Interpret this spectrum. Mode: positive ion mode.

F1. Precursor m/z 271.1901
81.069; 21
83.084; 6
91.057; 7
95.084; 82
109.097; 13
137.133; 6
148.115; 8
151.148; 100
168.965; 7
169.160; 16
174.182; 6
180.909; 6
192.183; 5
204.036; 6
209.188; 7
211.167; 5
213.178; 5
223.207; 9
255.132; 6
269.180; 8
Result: Ion C15H27O4+, likely [M+H]+ of C15H26O4; structure open. This scan alone may not settle the call. Confidence 0.84. It comes off at 5.8 min.
Peaks:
- m/z 151.148 C11H19+
- m/z 137.133 C10H17+
- m/z 95.084 C7H11+
- m/z 83.084 C6H11+

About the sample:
Organism or sample type: Homo sapiens
Acquired on: maXis impact HD
Method: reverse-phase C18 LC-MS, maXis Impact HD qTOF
Material: stool (fecal swab)
Extract: 90% ethanol-water
Data set: American Gut Phase 1 - Metabolomics
